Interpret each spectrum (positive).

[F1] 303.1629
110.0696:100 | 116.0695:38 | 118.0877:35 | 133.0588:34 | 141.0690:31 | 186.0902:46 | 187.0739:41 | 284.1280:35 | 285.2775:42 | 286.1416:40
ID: Small ions: 141.0690 C11H9+, 116.0695 C5H10NO2+. RT 40 s.

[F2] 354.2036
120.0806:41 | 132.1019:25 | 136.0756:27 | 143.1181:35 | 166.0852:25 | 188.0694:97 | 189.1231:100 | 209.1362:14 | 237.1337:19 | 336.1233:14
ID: Small ions: 143.1181 C7H15N2O+, 136.0756 C8H10NO+, 132.1019 C6H14NO2+, 120.0806 C8H10N+. Ranked ion formulas (unconfirmed): C17H28N3O5+ (score 0.22, explains 66%). RT 69 s.

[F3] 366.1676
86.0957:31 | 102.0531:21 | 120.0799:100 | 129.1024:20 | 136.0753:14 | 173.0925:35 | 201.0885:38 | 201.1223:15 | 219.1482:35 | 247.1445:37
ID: Best ion formula, uncertain: C17H24N3O6+. Confidence 0.58. RT 133 s.
Ranked candidates for C17H23N3O6 [M+H]+: 0.22 Glu-Ala-Phe, CC(NC(=O)C(N)CCC(=O)O)C(=O)NC(Cc1ccccc1)C(=O)O; 0.05 Ala-Glu-Phe, CC(N)C(=O)NC(CCC(=O)O)C(=O)NC(Cc1ccccc1)C(=O)O; 0.03 Phe-Glu-Ala, CC(NC(=O)C(CCC(=O)O)NC(=O)C(N)Cc1ccccc1)C(=O)O; 0.70 other
Peak formulas, by exact mass: 86.0957 = C5H12N+; 120.0799 = C8H10N+; 129.1024 = C6H13N2O+; 136.0753 = C8H10NO+; 173.0925 = C7H13N2O3+ (C10H11NO3 lost); 201.0885 = C11H11N3O+•; 201.1223 = C9H17N2O3+ (C8H7NO3 lost); 219.1482 = C13H19N2O+ (C4H5NO5 lost); 247.1445 = C14H19N2O2+ (C3H5NO4 lost)

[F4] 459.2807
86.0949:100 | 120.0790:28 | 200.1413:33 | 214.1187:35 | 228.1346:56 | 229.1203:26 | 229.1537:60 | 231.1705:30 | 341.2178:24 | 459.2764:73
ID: No confident match or formula. RT 183 s.

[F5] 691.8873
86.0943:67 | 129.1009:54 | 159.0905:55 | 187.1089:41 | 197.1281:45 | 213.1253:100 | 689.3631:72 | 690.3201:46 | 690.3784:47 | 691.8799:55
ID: Small ions: 159.0905 C10H11N2+. RT 225 s.

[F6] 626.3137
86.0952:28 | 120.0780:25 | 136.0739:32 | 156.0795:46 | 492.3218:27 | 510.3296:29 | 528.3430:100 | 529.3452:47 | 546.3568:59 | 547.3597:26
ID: Best ion formula, uncertain: C33H49NNaO7S+. Confidence 0.60. RT 249 s.
Peak formulas, by exact mass: 86.0952 = C5H12N+; 120.0780 = C6H11NNa+; 156.0795 = C11H10N+; 510.3296 = C30H47NaO5+•; 528.3430 = C33H47NNaO3+ (H2O4S lost)

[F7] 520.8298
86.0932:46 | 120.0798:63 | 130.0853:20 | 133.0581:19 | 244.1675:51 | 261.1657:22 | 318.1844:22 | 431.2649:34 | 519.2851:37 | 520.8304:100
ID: Small ions: 120.0798 C8H10N+. RT 254 s.

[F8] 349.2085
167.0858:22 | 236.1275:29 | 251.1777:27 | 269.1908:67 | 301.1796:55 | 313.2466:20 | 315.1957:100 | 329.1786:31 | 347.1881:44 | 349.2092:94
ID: No annotation. RT 293 s.

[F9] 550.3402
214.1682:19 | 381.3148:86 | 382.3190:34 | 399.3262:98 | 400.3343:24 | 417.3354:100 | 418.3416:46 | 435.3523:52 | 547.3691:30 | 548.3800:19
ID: Best ion formula, uncertain: C27H52NO8S+. RT 304 s.

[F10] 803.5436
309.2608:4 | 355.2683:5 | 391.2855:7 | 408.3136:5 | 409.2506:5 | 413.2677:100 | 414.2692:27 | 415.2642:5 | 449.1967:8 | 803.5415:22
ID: Ion formula C48H76NaO8+; adduct and structure open. A better scan would help confirm this. Confidence 0.98. RT 383 s.
Peak formulas, by exact mass: 413.2677 = C26H37O4+; 415.2642 = C20H40NaO7+; 803.5415 = C48H76NaO8+ (precursor)

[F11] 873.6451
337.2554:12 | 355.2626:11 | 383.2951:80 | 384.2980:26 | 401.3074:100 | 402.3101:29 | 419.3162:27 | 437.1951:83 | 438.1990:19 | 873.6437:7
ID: Ion formula C52H89O10+; adduct and structure open. Confidence 0.99. RT 398 s.
Ranked candidates for C26H44O5 [2M+H]+: 0.30 CCOC(=O)CCC(C)C1CCC2C3C(O)C(O)C4CC(O)CCC4(C)C3CCC12C; 0.70 other
Peak formulas, by exact mass: 355.2626 = C24H35O2+; 383.2951 = C26H39O2+; 419.3162 = C26H43O4+; 437.1951 = C26H29O6+; 873.6437 = C52H89O10+ (precursor)

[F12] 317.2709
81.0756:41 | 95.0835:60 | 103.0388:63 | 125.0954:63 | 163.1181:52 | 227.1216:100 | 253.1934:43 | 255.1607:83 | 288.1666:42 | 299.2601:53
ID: Small ions: 103.0388 C4H7O3+. RT 418 s.

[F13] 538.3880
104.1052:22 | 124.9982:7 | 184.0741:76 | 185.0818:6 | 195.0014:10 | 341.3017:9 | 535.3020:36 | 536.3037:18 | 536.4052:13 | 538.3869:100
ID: Ion formula C27H57NO7P+; adduct and structure open. A better scan would help confirm this. RT 541 s.

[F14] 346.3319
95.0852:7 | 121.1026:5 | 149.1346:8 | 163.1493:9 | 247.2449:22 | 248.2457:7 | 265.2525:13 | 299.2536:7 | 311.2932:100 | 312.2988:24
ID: Best ion formula, uncertain: C20H44NO3+. This ion alone may not settle the call. Confidence 0.72. RT 630 s.
Peak formulas, by exact mass: 95.0852 = C7H11+; 265.2525 = C18H33O+ (C2H11NO2 lost); 311.2932 = C20H39O2+ (H2O + NH3 lost)

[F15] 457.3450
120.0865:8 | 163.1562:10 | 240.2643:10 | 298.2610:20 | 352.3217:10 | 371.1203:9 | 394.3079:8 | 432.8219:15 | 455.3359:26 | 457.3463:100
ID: Not annotated. RT 675 s.

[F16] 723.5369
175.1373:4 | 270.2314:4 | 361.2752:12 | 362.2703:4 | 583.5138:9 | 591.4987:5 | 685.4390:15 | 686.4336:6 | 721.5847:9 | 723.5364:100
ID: Unknown. RT 844 s.

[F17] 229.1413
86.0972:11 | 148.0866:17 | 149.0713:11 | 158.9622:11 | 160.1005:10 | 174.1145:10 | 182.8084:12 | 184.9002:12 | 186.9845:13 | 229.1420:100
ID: Small ions: 148.0866 C8H10N3+. RT 876 s.

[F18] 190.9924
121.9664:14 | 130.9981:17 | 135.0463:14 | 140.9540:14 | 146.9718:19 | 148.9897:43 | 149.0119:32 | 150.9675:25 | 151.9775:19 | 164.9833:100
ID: Likely inorganic or metal-containing ion. Confidence 0.65. RT 901 s.

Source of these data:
Organism or sample type: Mus musculus
MS platform: maXis
Preparation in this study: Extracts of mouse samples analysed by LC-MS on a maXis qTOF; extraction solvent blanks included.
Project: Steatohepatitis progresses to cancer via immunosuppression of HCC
